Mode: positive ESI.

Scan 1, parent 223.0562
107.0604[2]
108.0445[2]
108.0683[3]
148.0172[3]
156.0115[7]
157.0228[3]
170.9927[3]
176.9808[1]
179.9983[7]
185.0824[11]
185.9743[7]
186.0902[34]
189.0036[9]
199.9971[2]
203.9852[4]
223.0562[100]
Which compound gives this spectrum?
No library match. No confident formula. RT = 303 s

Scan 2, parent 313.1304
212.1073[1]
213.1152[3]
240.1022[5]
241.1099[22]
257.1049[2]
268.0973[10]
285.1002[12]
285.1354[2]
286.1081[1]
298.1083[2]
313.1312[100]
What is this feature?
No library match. No confident formula. Neutral losses: CO to 285.1354, C2H4 to 285.1002. RT = 609 s

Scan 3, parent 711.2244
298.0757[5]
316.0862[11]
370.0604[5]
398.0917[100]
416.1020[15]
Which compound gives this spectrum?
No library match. Tentative formulas, best first: C37H41Cl2N2O8+ (86% of fragment height). RT = 608 s

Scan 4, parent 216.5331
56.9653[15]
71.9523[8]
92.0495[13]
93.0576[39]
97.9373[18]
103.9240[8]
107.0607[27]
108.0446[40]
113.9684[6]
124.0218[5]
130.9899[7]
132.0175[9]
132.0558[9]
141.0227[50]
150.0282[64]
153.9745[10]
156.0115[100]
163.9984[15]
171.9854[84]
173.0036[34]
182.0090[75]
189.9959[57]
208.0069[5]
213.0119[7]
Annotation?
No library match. No confident formula. RT = 267 s

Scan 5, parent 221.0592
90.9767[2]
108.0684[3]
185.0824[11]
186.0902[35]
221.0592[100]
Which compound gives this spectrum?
Ion C10H10ClN4+, likely [M+H]+ of C10H9ClN4; structure open. Confidence 0.77. RT = 309 s.
Annotated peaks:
- 221.0592 C10H10ClN4+ precursor
- 186.0902 C10H10N4+•
- 185.0824 C10H9N4+ (HCl lost)
Ranked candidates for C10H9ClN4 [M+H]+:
- 4-N-(6-chloropyridazin-3-yl)benzene-1,4-diamine, Nc1ccc(Nc2ccc(Cl)nn2)cc1: 0.22
- Nc1ccc(Nc2nccc(Cl)n2)cc1 (in silico): 0.03
- other: 0.75

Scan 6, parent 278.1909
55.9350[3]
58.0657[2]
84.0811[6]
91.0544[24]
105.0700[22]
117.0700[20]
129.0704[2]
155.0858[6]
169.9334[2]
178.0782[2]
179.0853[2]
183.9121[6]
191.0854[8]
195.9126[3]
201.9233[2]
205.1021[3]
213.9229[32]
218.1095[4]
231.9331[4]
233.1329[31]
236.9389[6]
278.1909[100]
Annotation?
Composition C20H24N+; not identified further. Likely class: Dibenzocycloheptenes. Confidence 1.00. RT = 183 s.
Annotated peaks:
- 278.1909 C20H24N+ precursor
- 233.1329 C18H17+ (C2H7N lost)
- 218.1095 C17H14+•
- 205.1021 C16H13+ (C4H11N lost)
- 191.0854 C15H11+ (C5H13N lost)
- 179.0853 C14H11+ (C6H13N lost)
- 155.0858 C12H11+ (C8H13N lost)
- 129.0704 C10H9+ (C10H15N lost)
- 117.0700 C9H9+ (C11H15N lost)
- 105.0700 C8H9+ (C12H15N lost)
- 91.0544 C7H7+ (C13H17N lost)
- 84.0811 C5H10N+ (C15H14 lost)
- 58.0657 C3H8N+

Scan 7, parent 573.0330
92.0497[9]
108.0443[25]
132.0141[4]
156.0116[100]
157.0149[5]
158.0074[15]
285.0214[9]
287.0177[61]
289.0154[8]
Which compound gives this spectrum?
Possibly a dimer of the ion at 287.0177. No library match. No confident formula. RT = 305 s

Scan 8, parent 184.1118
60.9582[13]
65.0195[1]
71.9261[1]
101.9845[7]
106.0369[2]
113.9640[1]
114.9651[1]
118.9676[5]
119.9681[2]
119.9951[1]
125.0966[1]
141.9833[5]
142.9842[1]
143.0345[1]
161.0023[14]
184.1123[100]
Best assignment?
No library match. No confident formula. RT = 607 s

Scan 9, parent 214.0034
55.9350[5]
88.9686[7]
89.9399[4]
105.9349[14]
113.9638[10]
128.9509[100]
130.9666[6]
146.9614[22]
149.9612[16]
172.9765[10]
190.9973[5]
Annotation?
Reads as inorganic or metal-containing ion. Confidence 0.80. RT = 40 s

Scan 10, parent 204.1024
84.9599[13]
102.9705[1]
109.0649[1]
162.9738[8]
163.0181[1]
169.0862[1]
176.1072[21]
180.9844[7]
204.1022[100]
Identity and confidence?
Composition C12H14NO2+; not identified further. RT = 97 s

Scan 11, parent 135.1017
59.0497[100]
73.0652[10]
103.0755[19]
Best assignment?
Tentatively Diglyme, COCCOCCOC (C6H14O3, [M+H]+). Likely class: Organooxygen compounds. Confidence 0.56. RT = 106 s.
Annotated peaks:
- 103.0755 C5H11O2+ (CH4O lost)
- 73.0652 C4H9O+ (C2H6O2 lost)
- 59.0497 C3H7O+ (C3H8O2 lost)
Ranked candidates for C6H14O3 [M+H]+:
- Diglyme, COCCOCCOC: 0.56
- 1,2,6-Hexanetriol, OCCCCC(O)CO: 0.05
- other: 0.39

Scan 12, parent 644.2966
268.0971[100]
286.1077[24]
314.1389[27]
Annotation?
Tentative composition C36H42N3O8+. Another ion of the same compound would help confirm this. Confidence 0.76. RT = 604 s.
Annotated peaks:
- 314.1389 C18H20NO4+
- 286.1077 C16H16NO4+
- 268.0971 C16H14NO3+

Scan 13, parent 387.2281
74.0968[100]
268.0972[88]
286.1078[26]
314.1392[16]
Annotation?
Ion C22H31N2O4+, likely [M+H]+ of C22H30N2O4; structure open. Confidence 0.89. RT = 610 s.
Annotated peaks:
- 314.1392 C18H20NO4+ (C4H11N lost)
- 286.1078 C16H16NO4+ (C6H15N lost)
- 74.0968 C4H12N+

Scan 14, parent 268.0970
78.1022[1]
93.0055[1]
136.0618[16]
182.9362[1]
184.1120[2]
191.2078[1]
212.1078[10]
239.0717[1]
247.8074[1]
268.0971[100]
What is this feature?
Tentative composition C16H14NO3+. RT = 266 s

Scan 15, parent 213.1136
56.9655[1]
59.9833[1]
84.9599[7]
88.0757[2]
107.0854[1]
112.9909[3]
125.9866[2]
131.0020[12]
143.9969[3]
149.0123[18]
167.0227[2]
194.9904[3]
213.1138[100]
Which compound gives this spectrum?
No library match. No confident formula. RT = 241 s

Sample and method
MS platform: Q Exactive
Preparation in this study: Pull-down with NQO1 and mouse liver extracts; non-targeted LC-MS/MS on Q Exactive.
Run type: pooled QC
Title: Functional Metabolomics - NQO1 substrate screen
